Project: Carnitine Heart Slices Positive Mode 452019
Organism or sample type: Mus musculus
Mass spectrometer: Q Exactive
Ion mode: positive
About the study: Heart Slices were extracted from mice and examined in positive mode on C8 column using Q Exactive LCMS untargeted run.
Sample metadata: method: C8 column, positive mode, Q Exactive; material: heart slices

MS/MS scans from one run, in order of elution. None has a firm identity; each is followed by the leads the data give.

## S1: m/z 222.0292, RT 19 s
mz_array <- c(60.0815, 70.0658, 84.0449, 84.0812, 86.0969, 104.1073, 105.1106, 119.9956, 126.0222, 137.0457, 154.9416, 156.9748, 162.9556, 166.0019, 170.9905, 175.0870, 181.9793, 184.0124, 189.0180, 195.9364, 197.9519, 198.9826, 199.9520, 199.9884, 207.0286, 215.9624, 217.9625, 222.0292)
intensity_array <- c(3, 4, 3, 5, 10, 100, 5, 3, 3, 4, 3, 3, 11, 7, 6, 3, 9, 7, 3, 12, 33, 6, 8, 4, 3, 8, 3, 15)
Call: [M+K]+ of C5H14NO4P, probably Phosphocholine, C[N+](C)(C)CCOP(=O)([O-])O.
Structure candidates for C5H14NO4P [M+K]+, most likely first: Phosphocholine, C[N+](C)(C)CCOP(=O)([O-])O, p=77% | something else, p=23%
Annotated peaks: 70.0658 = C4H8N+ (loss of CH6KO4P) | 84.0812 = C5H10N+ (loss of H4KO4P) | 86.0969 = C5H12N+ (loss of H2KO4P) | 104.1073 = C5H14NO+ choline | 162.9556 = C2H5KO4P+ (loss of C3H9N) | 222.0292 = C5H14KNO4P+ precursor

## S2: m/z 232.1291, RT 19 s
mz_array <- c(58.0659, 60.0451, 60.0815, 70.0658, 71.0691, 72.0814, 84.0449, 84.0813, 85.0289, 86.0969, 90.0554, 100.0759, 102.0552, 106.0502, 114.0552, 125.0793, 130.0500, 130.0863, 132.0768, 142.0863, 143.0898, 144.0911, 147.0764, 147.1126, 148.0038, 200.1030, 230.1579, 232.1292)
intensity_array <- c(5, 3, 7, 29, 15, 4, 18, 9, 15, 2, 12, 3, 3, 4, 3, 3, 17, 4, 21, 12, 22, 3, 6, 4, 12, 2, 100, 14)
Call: Best ion formula, uncertain: C9H18N3O4+. The call may need more than this one scan.

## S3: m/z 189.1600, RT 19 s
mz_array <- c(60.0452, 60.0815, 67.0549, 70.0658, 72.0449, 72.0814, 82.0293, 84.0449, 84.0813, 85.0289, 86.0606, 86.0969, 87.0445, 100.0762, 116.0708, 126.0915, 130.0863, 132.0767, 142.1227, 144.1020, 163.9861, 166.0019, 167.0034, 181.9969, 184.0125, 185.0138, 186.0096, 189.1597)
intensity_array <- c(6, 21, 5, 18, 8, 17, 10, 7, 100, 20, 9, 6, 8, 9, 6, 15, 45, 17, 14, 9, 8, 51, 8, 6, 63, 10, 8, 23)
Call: Best ion formula, uncertain: C9H21N2O2+.
Annotated peaks: 60.0452 = C2H6NO+ (loss of C7H15NO) | 60.0815 = C3H10N+ (loss of C6H11NO2) | 67.0549 = C5H7+ (loss of C4H14N2O2) | 70.0658 = C4H8N+ (loss of C5H13NO2) | 72.0449 = C3H6NO+ (loss of C6H15NO) | 72.0814 = C4H10N+ (loss of C5H11NO2) | 82.0293 = C4H4NO+ (loss of C5H17NO) | 84.0449 = C4H6NO+ (loss of C5H15NO) | 84.0813 = C5H10N+ (loss of C4H11NO2) | 85.0289 = C4H5O2+ (loss of C5H16N2) | 86.0606 = C4H8NO+ (loss of C5H13NO) | 86.0969 = C5H12N+ (loss of C4H9NO2) | 87.0445 = C4H7O2+ (loss of C5H14N2) | 100.0762 = C5H10NO+ (loss of C4H11NO) | 116.0708 = C5H10NO2+ (loss of C4H11N) | 126.0915 = C7H12NO+ (loss of C2H9NO) | 130.0863 = C6H12NO2+ (loss of C3H9N) | 142.1227 = C8H16NO+ (loss of CH5NO) | 144.1020 = C7H14NO2+ (loss of C2H7N) | 189.1597 = C9H21N2O2+ precursor

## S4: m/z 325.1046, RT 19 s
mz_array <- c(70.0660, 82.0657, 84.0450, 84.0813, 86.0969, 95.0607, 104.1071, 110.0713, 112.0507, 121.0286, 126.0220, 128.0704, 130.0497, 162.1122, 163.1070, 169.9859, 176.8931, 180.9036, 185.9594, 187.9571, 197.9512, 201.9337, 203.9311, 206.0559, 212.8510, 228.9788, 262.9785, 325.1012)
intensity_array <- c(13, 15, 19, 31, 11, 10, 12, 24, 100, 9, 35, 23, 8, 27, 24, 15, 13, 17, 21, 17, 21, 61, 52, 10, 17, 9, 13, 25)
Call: Fragments with one fitting formula: 130.0497 C5H8NO3+, 112.0507 C4H6N3O+, 110.0713 C5H8N3+, 104.1071 C5H14NO+, 95.0607 C5H7N2+, 86.0969 C5H12N+, 84.0813 C5H10N+, 84.0450 C4H6NO+, 82.0657 C5H8N+, 70.0660 C4H8N+. Commonly read as 110.0713 (histidine immonium), 84.0813 (lysine or pipecolate immonium), 84.0450 (glutamate or glutamine fragment), though other structures fit.

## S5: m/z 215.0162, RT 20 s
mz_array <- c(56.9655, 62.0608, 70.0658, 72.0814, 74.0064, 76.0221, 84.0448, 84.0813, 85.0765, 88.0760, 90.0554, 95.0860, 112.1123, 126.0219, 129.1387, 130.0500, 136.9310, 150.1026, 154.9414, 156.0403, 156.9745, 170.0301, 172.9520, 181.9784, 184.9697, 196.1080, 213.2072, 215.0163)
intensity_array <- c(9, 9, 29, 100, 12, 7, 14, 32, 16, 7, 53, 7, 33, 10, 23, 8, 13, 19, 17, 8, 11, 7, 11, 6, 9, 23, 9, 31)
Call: No annotation.

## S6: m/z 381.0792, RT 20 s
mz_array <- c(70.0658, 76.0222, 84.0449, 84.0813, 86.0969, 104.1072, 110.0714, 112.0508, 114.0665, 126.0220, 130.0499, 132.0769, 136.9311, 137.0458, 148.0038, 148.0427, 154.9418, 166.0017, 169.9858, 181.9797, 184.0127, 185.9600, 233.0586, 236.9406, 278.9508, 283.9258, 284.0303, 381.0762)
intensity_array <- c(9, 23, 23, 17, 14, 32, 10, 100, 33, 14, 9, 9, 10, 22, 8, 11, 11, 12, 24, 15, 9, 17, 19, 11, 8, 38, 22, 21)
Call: Likely inorganic or metal-containing ion. A better scan would help confirm this.

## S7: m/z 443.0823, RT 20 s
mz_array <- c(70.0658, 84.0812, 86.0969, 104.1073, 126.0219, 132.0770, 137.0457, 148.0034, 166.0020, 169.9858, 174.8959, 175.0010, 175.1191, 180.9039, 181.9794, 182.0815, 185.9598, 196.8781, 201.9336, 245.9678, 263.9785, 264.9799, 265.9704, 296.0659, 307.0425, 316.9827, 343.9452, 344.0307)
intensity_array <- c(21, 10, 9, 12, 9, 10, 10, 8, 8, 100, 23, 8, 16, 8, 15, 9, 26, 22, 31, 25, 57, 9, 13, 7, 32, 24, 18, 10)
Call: Likely inorganic or metal-containing ion. A better scan would help confirm this.

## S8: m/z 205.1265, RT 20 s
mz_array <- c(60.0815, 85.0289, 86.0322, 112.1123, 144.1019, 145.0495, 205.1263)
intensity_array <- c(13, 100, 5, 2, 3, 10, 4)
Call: The ion is C9H18NO4+. The selected precursor is its M+1 isotope peak.

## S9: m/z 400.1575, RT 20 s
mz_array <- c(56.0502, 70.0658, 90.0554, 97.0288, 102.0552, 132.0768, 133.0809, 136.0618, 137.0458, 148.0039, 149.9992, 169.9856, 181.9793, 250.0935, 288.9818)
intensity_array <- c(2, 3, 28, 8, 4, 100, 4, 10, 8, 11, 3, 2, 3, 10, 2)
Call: Fragments with one fitting formula: 97.0288 C5H5O2+, 90.0554 C3H8NO2+.

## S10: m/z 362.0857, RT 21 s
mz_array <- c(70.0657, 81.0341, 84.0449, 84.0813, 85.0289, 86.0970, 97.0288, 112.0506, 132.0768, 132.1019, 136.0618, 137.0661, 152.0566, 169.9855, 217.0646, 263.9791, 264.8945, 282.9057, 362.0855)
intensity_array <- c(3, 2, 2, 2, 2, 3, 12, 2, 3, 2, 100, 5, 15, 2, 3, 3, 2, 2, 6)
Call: C11H17N5O7P+; most likely C11H16N5O7P as [M+H]+. No structure assigned.
Structure candidates for C11H16N5O7P [M+H]+, most likely first: COP(=O)(O)OCC1OC(n2cnc3c(N)ncnc32)C(O)C1O, p=30% | 2'-O-methyladenosine 5'-monophosphate, COC1C(O)C(COP(=O)(O)O)OC1n1cnc2c(N)ncnc21, p=6% | something else, p=64%
Annotated peaks: 97.0288 = C5H5O2+ | 362.0855 = C11H17N5O7P+ precursor

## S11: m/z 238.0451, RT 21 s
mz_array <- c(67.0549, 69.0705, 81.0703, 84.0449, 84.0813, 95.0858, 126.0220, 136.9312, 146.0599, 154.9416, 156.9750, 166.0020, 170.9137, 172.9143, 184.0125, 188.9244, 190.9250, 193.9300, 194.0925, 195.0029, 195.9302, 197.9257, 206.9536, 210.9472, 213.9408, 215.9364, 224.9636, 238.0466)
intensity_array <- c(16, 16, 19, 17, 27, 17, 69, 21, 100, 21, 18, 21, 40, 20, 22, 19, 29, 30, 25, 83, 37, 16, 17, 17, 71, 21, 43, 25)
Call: The ion is C5H14NNaO6P+. A better scan would help confirm this. Much of the strong signal is not assigned to this ion.

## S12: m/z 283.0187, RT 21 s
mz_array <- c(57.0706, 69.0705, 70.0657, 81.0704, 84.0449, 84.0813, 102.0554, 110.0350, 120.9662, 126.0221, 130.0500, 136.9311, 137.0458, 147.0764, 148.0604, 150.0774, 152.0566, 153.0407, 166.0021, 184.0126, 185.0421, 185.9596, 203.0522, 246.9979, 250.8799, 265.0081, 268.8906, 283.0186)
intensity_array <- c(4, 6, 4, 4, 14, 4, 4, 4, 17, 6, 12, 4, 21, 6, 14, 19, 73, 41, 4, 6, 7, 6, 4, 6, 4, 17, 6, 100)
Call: C6H13NaO9P+; most likely C6H13O9P as [M+Na]+. No structure assigned.

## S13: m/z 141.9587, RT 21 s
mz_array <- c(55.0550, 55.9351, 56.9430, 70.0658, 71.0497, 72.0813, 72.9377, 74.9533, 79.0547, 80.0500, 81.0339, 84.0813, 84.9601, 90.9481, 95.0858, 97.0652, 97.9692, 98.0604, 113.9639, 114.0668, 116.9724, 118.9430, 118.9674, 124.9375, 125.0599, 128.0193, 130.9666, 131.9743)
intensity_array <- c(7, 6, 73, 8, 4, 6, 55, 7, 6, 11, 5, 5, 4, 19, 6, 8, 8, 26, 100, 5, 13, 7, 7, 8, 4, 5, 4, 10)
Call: Likely inorganic or metal-containing ion.

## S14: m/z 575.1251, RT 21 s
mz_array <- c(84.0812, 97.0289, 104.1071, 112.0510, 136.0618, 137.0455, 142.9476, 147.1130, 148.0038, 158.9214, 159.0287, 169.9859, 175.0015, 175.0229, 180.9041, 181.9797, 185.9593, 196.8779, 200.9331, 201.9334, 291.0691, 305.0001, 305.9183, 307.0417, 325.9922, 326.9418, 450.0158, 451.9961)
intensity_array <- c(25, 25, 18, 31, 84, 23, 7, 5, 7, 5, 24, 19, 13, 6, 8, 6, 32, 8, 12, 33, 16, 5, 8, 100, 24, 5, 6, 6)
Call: Fragments with one fitting formula: 104.1071 C5H14NO+, 97.0289 C5H5O2+, 84.0812 C5H10N+. Commonly read as 104.1071 (choline), 84.0812 (lysine or pipecolate immonium), though other structures fit.

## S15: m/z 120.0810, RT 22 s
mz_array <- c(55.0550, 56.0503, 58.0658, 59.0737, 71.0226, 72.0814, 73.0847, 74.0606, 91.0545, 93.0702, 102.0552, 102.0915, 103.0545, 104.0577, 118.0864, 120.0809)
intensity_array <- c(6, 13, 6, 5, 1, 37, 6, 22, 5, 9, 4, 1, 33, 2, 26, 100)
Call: The ion is C8H10N+.

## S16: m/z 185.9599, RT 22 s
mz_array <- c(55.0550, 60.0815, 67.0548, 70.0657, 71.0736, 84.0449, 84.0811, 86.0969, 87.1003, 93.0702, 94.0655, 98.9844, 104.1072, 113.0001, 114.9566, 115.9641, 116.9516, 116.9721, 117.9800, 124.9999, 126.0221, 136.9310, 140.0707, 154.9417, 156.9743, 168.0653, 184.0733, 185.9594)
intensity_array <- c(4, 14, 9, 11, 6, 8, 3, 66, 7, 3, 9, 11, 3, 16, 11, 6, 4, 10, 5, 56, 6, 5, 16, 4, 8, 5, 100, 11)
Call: Likely inorganic or metal-containing ion. A better scan would help confirm this.

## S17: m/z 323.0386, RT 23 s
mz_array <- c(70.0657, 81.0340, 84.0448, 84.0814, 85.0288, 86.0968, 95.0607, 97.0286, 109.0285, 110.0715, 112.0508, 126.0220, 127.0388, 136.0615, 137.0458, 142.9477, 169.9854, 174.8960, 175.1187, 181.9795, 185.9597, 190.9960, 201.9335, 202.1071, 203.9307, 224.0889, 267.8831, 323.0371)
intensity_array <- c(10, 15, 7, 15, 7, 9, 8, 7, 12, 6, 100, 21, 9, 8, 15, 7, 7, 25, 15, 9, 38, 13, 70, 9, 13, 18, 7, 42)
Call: Fragments with one fitting formula: 112.0508 C4H6N3O+, 110.0715 C5H8N3+, 95.0607 C5H7N2+, 86.0968 C5H12N+, 85.0288 C4H5O2+, 84.0814 C5H10N+, 84.0448 C4H6NO+, 81.0340 C5H5O+, 70.0657 C4H8N+.

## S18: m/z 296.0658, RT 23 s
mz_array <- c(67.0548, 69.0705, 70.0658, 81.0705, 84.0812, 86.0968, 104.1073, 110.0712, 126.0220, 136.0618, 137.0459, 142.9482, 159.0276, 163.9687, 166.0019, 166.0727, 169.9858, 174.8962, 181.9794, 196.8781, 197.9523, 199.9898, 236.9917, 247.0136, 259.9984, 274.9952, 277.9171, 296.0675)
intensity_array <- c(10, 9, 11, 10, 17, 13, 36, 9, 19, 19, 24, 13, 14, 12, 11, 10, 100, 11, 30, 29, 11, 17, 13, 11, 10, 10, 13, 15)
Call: Best ion formula, uncertain: C8H20KNO6P+. A better scan would help confirm this.

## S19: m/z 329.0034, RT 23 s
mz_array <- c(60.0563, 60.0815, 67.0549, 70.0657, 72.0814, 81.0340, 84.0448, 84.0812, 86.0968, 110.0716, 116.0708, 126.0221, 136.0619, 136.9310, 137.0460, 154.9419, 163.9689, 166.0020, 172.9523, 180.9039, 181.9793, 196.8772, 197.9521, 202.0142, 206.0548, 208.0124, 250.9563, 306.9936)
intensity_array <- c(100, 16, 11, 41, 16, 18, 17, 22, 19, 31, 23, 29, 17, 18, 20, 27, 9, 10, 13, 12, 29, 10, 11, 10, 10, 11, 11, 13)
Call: Fragments with one fitting formula: 116.0708 C5H10NO2+, 110.0716 C5H8N3+, 86.0968 C5H12N+, 84.0812 C5H10N+, 84.0448 C4H6NO+, 81.0340 C5H5O+, 72.0814 C4H10N+, 70.0657 C4H8N+, 67.0549 C5H7+, 60.0815 C3H10N+. Commonly read as 110.0716 (histidine immonium), 84.0812 (lysine or pipecolate immonium), 84.0448 (glutamate or glutamine fragment), though other structures fit.
